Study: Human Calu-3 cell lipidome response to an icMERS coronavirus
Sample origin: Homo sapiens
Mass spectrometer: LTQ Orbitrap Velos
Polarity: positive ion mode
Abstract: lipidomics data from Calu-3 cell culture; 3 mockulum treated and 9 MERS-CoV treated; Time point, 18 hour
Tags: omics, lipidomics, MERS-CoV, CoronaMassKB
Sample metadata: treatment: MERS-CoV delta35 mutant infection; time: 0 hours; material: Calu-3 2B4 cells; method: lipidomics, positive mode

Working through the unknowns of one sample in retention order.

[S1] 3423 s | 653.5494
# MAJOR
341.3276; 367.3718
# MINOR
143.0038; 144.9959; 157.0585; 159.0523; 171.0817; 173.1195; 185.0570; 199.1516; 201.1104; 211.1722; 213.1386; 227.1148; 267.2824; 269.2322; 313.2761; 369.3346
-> Ion formula C43H73O4+; adduct and structure open. This scan alone may not settle the call.

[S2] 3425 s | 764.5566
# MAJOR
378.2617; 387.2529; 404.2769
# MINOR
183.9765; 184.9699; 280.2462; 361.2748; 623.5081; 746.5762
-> Best ion formula, uncertain: C44H79NO7P+. This scan alone may not settle the call.

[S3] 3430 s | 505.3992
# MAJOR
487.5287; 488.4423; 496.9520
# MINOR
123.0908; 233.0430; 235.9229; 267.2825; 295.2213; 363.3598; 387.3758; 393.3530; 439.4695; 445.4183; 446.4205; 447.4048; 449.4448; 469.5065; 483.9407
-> Best ion formula, uncertain: C30H53N2O4+. This scan alone may not settle the call.

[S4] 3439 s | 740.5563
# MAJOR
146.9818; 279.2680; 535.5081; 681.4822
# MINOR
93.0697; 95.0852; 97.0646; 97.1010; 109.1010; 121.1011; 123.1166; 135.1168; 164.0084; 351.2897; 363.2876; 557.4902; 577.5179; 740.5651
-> C40H80NNaO7P+; most likely C40H80NO7P as [M+Na]+. No structure assigned. Class: Glycerophospholipids. (p = 0.88).
Annotated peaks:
- 681.4822: C37H71NaO7P+ loss of C3H9N
- 535.5081: C35H67O3+
- 279.2680: C19H35O+
- 146.9818: C2H5NaO4P+
- 135.1168: C10H15+
- 121.1011: C9H13+
- 109.1010: C8H13+
- 97.0646: C6H9O+
- 95.0852: C7H11+

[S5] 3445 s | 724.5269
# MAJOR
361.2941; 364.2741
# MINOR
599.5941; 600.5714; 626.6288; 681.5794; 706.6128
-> Ion formula C41H75NO7P+; adduct and structure open. Class: Glycerophospholipids. This scan alone may not settle the call. (p = 0.98).
Annotated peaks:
- 600.5714: C40H74NO2+

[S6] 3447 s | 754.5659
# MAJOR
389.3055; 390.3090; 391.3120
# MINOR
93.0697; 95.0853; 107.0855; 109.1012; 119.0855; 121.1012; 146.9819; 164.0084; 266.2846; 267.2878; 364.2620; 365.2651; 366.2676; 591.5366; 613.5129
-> Fragments with one fitting formula: 121.1012 C9H13+, 107.0855 C8H11+, 95.0853 C7H11+, 93.0697 C7H9+. Formula: undetermined. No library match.

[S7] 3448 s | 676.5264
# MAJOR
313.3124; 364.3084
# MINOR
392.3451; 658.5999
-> Ion formula C37H75NO7P+; adduct and structure open. Class: Glycerophospholipids. This scan alone may not settle the call. (p = 0.96)

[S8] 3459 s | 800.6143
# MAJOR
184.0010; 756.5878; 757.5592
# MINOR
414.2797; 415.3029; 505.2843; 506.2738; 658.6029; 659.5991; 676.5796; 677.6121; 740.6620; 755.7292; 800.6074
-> C45H87NO8P+; most likely C45H86NO8P as [M+H]+. No structure assigned. (p = 0.72).
Annotated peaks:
- 800.6074: C45H87NO8P+ (precursor)
- 757.5592: C42H80NO8P+•
- 756.5878: C43H83NO7P+ loss of C2H4O
- 676.5796: C42H79NO3P+
- 659.5991: C43H79O4+
- 184.0010: C3H7NO6P+

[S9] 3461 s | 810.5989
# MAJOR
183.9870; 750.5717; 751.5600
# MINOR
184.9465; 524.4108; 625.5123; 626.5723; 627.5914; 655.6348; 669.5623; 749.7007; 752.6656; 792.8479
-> Best ion formula, uncertain: C46H85NO8P+.

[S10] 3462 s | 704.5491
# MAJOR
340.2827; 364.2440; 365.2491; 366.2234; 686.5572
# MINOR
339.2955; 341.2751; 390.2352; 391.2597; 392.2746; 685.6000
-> Best ion formula, uncertain: C39H77NO7P+. The selected precursor is its M+2 isotope peak.

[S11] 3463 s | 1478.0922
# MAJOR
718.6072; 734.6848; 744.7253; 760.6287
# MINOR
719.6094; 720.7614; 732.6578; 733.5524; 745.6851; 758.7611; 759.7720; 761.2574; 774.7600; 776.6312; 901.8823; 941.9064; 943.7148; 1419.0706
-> Best ion formula, uncertain: C82H156N2NaO14P2+. Another ion of the same compound would help confirm this. Some main peaks are unassigned, so the spectrum may be mixed.

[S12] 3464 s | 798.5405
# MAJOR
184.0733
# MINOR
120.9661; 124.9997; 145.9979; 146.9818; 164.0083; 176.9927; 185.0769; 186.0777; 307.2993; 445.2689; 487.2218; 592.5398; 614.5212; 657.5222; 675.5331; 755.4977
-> Best ion formula, uncertain: C45H78NNaO7P+. Class: Glycerophospholipids. (p = 0.85).
Annotated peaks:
- 755.4977: C43H73NaO7P+ loss of C2H5N
- 487.2218: C25H37NaO6P+
- 307.2993: C21H39O+
- 164.0083: C2H8NNaO4P+
- 146.9818: C2H5NaO4P+

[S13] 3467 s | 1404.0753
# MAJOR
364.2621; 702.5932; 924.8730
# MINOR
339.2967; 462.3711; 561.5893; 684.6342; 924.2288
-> Ion formula C78H153N2O14P2+; adduct and structure open. Another ion of the same compound would help confirm this. Some main peaks are unassigned, so the spectrum may be mixed.

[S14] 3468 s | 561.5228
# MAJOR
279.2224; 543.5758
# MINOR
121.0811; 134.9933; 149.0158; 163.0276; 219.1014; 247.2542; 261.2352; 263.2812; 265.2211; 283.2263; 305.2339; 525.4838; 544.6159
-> Best ion formula, uncertain: C37H69O3+. This scan alone may not settle the call. Some main peaks are unassigned, so the spectrum may be mixed.

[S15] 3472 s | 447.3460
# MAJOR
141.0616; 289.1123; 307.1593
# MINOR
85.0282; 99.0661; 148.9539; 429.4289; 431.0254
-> Fragments with one fitting formula: 99.0661 C3H7N4+, 85.0282 C4H5O2+. Formula: undetermined. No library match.

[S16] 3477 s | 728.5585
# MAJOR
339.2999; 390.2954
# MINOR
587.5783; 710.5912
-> Best ion formula, uncertain: C41H79NO7P+. This scan alone may not settle the call.

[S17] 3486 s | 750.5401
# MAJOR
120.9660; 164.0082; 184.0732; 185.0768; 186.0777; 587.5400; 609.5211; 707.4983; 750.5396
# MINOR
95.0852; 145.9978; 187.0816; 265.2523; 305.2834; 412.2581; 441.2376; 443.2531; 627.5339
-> Best ion formula, uncertain: C41H78NNaO7P+. Class: Glycerophospholipids. This scan alone may not settle the call. (p = 0.90).
Annotated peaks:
- 750.5396: C41H78NNaO7P+ (precursor)
- 707.4983: C39H73NaO7P+ loss of C2H5N
- 587.5400: C39H71O3+
- 441.2376: C21H39NaO6P+
- 412.2581: C20H40NNaO4P+
- 305.2834: C21H37O+
- 164.0082: C2H8NNaO4P+
- 145.9978: C2H6NNaO3P+

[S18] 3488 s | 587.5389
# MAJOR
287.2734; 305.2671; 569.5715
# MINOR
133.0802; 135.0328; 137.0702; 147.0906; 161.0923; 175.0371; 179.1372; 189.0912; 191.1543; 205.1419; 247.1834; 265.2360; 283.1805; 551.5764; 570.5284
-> Best ion formula, uncertain: C39H71O3+. This scan alone may not settle the call. Some main peaks are unassigned, so the spectrum may be mixed.

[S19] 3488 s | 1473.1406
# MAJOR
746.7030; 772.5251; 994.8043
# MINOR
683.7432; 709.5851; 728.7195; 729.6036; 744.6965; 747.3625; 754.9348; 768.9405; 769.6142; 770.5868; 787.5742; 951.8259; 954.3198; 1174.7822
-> Best ion formula, uncertain: C82H160N3O14P2+. Another ion of the same compound would help confirm this. Some main peaks are unassigned, so the spectrum may be mixed.

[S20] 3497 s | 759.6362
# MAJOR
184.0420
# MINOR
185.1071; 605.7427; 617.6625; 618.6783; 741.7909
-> Best ion formula, uncertain: C43H88N2O6P+. This scan alone may not settle the call.

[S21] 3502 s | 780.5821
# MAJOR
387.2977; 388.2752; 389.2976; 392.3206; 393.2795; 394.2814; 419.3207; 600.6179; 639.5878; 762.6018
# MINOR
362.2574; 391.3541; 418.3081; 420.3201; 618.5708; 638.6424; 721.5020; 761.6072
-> Best ion formula, uncertain: C45H81NO7P+. The selected precursor is its M+2 isotope peak. (p = 0.63)

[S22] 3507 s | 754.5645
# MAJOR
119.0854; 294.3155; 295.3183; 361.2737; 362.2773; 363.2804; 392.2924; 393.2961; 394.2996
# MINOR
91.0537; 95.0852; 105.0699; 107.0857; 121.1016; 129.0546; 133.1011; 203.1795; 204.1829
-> Fragments with one fitting formula: 133.1011 C10H13+, 129.0546 C6H9O3+, 121.1016 C9H13+, 119.0854 C9H11+, 107.0857 C8H11+, 105.0699 C8H9+, 95.0852 C7H11+, 91.0537 C7H7+. Formula: undetermined. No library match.

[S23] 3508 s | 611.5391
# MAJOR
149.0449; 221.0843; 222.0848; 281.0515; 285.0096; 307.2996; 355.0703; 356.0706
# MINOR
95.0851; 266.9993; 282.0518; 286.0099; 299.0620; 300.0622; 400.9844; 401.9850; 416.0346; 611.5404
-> Fragments with one fitting formula: 95.0851 C7H11+. Formula: undetermined. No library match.

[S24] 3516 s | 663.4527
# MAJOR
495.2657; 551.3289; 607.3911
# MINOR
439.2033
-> [M+H]+ of C42H63O4P; probably Tris(2,4-di-tert-butylphenyl)phosphate, CC(C)(C)c1ccc(OP(=O)(Oc2ccc(C(C)(C)C)cc2C(C)(C)C)Oc2ccc(C(C)(C)C)cc2C(C)(C)C)c(C(C)(C)C)c1 or a near isomer. Class: Organic phosphoric acids and derivatives. (p = 0.75).
Annotated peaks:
- 607.3911: C38H56O4P+ loss of C4H8
- 551.3289: C34H48O4P+
- 495.2657: C30H40O4P+
- 439.2033: C26H32O4P+
Possible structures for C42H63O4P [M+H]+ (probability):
- Tris(2,4-di-tert-butylphenyl)phosphate, CC(C)(C)c1ccc(OP(=O)(Oc2ccc(C(C)(C)C)cc2C(C)(C)C)Oc2ccc(C(C)(C)C)cc2C(C)(C)C)c(C(C)(C)C)c1, p=0.40
- tris(3,5-ditert-butylphenyl) phosphate, CC(C)(C)c1cc(OP(=O)(Oc2cc(C(C)(C)C)cc(C(C)(C)C)c2)Oc2cc(C(C)(C)C)cc(C(C)(C)C)c2)cc(C(C)(C)C)c1, p=0.04
- other, p=0.56

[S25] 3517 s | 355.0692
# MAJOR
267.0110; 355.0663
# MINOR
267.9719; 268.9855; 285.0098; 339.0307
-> Likely siloxane background ion. This scan alone may not settle the call. (p = 0.93)
